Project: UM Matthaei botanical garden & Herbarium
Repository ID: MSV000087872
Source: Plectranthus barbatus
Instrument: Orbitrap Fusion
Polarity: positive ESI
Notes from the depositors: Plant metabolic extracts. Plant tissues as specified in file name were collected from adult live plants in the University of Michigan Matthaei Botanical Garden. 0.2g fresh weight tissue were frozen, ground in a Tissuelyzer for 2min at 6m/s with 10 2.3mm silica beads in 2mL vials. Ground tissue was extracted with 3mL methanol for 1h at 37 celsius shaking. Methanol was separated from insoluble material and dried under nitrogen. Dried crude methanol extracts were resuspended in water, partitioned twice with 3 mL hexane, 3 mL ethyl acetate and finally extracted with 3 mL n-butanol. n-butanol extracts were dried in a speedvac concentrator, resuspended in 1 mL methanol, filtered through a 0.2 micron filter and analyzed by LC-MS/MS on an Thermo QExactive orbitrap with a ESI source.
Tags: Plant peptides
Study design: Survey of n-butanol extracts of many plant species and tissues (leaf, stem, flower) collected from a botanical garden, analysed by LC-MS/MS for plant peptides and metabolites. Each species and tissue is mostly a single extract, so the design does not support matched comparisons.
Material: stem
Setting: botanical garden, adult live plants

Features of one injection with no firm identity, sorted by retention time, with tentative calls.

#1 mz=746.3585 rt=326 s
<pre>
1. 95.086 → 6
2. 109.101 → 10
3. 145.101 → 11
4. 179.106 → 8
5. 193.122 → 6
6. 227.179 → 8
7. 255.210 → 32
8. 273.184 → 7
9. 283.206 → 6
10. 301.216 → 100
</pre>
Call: [M+NH4]+ of C35H52O16; a weak lead is C=C1CC23CCC4C(C)(C(=O)OC5OC(COC(=O)CC(=O)O)C(O)C(O)C5O)CCCC4(C)C2CCC1(OC1OC(CO)C(O)C(O)C1O)C3 or something close to it. Class: Prenol lipids. Estimated probability 0.50.

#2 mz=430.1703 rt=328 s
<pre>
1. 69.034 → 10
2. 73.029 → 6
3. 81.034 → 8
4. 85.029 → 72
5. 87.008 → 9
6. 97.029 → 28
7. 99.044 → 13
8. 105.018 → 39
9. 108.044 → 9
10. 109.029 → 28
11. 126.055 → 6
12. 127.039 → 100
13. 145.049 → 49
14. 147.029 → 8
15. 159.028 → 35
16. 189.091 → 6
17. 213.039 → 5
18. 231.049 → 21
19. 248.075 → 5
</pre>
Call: [M+NH4]+ of C19H24O10; a weak lead is C=CCc1ccc(OC2OC(COC(=O)CC(=O)O)C(O)C(O)C2O)c(OC)c1 or something close to it. Estimated probability 0.50.
Candidates for C19H24O10 [M+NH4]+, with the chance of each: C=CCc1ccc(OC2OC(COC(=O)CC(=O)O)C(O)C(O)C2O)c(OC)c1: 26%; none of these: 74%

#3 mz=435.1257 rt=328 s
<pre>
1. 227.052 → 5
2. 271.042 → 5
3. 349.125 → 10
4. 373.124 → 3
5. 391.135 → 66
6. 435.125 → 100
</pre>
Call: Precursor loses C3H2O3 to 349.125. Ion C19H24NaO10+, likely [M+Na]+ of C19H24O10; structure open.

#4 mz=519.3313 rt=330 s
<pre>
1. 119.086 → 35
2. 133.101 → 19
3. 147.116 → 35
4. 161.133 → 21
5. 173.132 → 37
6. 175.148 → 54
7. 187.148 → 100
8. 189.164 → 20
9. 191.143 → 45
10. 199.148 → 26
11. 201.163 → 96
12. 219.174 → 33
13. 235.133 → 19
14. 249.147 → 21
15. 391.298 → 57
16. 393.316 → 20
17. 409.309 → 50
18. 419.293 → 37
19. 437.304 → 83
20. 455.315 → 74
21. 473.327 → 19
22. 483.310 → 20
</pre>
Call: Precursor loses 2 H2O to 483.310, CH2O2 to 473.327, CH2O2 + H2O to 455.315. [M+H]+ of C30H46O7; probably CC1(C)CCC2(C(=O)O)CCC3(C)C(=CCC4C5(C)CC(O)C(O)C(C)(C(=O)O)C5CCC43C)C2C1O or a near isomer. Class: Prenol lipids. Estimated probability 0.71.

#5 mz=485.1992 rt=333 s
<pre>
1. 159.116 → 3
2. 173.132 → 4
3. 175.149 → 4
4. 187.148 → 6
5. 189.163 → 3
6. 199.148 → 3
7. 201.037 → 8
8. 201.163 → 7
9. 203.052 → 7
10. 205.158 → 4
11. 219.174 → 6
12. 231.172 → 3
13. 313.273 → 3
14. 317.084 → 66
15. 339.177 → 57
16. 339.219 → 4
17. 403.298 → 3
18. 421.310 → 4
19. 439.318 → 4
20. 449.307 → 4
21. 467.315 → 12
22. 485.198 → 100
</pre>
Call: Best ion formula, uncertain: C21H34NaO11+. Estimated probability 0.61.

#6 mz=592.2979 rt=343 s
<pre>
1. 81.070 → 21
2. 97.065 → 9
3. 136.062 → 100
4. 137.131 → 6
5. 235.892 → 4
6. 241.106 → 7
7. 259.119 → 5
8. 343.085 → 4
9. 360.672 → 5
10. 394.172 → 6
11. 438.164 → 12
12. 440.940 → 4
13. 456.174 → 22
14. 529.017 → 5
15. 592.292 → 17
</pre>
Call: By mass alone: 136.062 C5H6N5+, 97.065 C6H9O+, 81.070 C6H9+.

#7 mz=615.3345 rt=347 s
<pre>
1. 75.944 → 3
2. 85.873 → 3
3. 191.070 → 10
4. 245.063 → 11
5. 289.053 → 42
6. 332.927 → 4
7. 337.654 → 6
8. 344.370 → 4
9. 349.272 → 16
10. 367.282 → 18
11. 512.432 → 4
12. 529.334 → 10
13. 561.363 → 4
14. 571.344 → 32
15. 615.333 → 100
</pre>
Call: Precursor loses CO2 to 571.344, C3H2O3 to 529.334. Ion C29H52NaO12+, likely [M+Na]+ of C29H52O12; structure open. Estimated probability 0.89.

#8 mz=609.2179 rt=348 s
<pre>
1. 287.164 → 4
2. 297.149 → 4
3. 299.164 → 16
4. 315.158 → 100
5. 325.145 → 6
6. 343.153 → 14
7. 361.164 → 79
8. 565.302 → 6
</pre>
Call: Ion C29H37O14+, likely [M+H]+ of C29H36O14; structure open. Estimated probability 0.73.
